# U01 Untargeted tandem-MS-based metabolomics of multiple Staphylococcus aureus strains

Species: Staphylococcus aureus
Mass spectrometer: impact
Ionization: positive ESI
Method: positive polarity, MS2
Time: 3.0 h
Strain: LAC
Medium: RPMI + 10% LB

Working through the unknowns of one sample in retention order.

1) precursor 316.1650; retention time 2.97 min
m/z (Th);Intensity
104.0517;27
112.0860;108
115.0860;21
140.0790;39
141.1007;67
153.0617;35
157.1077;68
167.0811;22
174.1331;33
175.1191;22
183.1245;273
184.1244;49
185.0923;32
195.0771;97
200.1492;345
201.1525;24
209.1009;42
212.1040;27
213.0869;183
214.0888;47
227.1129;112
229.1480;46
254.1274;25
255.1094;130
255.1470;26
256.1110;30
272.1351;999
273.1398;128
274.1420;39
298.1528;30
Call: Tentative formulas, best first: C17H22N3O3+ 0.86. If right, neutral C17H21N3O3, [M+H]+. Assuming C17H22N3O3+: assigned ions: 272.1351 C15H18N3O2+, 255.1094 C15H15N2O2+, 141.1007 C7H13N2O+, 112.0860 C5H10N3+.

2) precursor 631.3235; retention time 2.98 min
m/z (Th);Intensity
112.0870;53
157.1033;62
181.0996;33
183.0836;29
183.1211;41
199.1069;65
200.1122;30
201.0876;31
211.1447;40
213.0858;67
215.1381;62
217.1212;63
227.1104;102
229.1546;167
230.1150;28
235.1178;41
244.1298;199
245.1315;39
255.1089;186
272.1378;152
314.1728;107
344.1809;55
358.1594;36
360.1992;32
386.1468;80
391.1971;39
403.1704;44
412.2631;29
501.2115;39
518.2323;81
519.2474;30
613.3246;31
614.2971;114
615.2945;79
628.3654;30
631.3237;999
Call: Ion C26H47N8O8S+, likely [M+H]+ of C26H46N8O8S; structure open. Class: Polypeptides. This scan alone may not settle the call. Estimated probability 0.92.
Peaks: 112.0870 = C5H10N3+; 157.1033 = C9H17S+; 215.1381 = C10H19N2O3+; 229.1546 = C11H21N2O3+; 386.1468 = C15H24N5O5S+; 518.2323 = C20H36N7O7S+ (C6H11NO lost); 614.2971 = C26H44N7O8S+ (NH3 lost); 631.3237 = C26H47N8O8S+ (precursor)
Chance of each structure for C26H46N8O8S [M+H]+: CCC(C)C(NC(=O)C1CCCN1C(=O)C(CCSC)NC(=O)C(CC(=O)O)NC(=O)C(N)CCCNC(=N)N)C(=O)O (in silico) (10%); something else (90%)

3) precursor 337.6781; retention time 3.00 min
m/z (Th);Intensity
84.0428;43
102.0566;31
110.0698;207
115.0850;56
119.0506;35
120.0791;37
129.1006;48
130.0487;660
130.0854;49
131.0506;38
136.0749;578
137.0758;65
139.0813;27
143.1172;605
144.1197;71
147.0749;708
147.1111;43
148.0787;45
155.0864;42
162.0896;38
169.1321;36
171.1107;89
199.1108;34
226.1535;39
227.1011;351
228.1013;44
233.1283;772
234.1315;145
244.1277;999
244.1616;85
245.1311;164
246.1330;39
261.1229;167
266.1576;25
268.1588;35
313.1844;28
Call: By mass alone: 130.0487 C5H8NO3+, 115.0850 C5H11N2O+.
